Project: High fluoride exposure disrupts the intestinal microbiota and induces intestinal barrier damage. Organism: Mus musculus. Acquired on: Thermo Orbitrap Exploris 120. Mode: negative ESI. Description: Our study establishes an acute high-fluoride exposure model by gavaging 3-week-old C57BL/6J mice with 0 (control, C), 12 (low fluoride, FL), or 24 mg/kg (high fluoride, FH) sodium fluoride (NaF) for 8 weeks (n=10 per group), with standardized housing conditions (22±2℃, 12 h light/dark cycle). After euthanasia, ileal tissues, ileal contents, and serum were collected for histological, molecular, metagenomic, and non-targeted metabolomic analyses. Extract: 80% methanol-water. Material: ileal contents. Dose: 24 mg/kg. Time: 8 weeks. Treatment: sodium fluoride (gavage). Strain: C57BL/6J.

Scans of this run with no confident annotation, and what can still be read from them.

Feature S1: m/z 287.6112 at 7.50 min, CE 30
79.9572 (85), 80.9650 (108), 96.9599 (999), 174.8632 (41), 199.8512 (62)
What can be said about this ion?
Likely inorganic or metal-containing ion.

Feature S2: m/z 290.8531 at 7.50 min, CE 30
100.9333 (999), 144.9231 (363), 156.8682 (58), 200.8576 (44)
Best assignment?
Likely inorganic or metal-containing ion.

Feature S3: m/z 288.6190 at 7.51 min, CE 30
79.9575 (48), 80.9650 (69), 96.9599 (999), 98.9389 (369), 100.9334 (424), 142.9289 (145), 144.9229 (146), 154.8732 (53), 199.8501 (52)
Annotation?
Likely multiply charged ion. Another ion of the same compound would help confirm this.

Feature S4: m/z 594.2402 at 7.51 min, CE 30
514.2822 (999, C26H44NO7S-), 515.2861 (62)
Identity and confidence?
C26H44NO10S2-; most likely C26H45NO10S2 as [M-H]-. No structure assigned. Likely class: Steroids and steroid derivatives.
Chance of each structure for C26H45NO10S2 [M-H]-: 0.12 CC(CCC(=O)NCCS(=O)(=O)O)C1CCC2C3C(OS(=O)(=O)O)CC4CC(O)CCC4(C)C3CC(O)C12C; 0.10 CC(CCC(=O)NCCS(=O)(=O)O)C1CCC2C3C(OS(=O)(=O)O)C(O)C4CC(O)CCC4(C)C3CCC12C; 0.10 3-Sulfocholyltaurine, CC(CCC(=O)NCCS(=O)(=O)O)C1CCC2C3C(O)CC4CC(OS(=O)(=O)O)CCC4(C)C3CC(O)C12C; 0.68 none of these

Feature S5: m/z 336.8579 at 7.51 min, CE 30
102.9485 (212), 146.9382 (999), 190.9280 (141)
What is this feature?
Likely inorganic or metal-containing ion.

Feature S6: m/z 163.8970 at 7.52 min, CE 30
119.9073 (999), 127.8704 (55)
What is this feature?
Likely inorganic or metal-containing ion. This scan alone may not settle the call.

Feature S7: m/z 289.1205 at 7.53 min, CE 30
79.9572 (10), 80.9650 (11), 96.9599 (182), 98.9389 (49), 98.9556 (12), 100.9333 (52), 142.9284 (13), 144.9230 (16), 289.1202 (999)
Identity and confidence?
Likely inorganic or metal-containing ion. The spectrum may be mixed.

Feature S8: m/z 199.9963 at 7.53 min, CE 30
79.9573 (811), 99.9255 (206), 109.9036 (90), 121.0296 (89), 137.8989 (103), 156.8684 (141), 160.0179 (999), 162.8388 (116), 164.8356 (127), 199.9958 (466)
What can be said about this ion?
Likely inorganic or metal-containing ion. The spectrum may be mixed.

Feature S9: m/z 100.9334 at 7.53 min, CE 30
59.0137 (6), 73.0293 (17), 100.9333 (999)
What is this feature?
Likely inorganic or metal-containing ion. This scan alone may not settle the call.

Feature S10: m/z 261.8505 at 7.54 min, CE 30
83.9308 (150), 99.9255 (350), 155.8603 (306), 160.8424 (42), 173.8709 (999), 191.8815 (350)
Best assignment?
Likely inorganic or metal-containing ion.

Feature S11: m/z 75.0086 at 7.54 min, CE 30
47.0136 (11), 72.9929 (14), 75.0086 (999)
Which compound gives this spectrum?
Ion formula C2H3O3-; adduct and structure open. This scan alone may not settle the call.

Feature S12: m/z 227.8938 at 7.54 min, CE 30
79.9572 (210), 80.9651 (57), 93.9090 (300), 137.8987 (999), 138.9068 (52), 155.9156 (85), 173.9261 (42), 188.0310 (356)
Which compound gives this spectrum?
Likely inorganic or metal-containing ion.

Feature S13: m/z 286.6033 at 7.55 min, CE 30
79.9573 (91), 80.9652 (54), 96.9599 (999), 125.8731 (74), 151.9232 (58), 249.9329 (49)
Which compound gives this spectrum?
Likely inorganic or metal-containing ion.

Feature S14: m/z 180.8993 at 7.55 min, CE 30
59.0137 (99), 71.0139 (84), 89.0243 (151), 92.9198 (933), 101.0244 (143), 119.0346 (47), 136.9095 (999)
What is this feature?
Likely inorganic or metal-containing ion.

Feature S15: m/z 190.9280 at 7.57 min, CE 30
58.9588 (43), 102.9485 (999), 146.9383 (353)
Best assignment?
Likely inorganic or metal-containing ion.

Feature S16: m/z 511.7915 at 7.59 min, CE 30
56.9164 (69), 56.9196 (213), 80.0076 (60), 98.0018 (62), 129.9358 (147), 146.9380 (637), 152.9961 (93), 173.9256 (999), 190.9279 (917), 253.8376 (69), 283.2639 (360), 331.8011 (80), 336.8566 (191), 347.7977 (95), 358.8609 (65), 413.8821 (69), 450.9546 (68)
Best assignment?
Likely inorganic or metal-containing ion.

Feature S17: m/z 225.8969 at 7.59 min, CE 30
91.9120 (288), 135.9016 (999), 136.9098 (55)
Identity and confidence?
Likely inorganic or metal-containing ion.

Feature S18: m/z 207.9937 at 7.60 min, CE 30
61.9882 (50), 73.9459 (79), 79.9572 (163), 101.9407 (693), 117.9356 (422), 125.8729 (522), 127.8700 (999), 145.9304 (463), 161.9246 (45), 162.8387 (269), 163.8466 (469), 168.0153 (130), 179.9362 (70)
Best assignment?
Likely inorganic or metal-containing ion. The spectrum may be mixed.

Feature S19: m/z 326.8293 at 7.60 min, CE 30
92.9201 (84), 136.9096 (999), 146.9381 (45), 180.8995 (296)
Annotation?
Likely inorganic or metal-containing ion.

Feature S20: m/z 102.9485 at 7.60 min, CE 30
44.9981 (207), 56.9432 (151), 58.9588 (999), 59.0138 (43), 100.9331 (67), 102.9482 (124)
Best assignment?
Losses from the precursor: CO2 to 58.9588, CH2O2 to 56.9432.

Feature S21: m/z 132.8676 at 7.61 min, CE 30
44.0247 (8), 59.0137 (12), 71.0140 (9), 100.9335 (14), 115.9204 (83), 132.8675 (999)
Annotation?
No annotation.

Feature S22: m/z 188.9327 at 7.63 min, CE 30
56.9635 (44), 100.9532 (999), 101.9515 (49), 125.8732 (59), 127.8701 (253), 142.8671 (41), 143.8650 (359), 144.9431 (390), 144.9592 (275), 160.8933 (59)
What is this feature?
Likely inorganic or metal-containing ion.
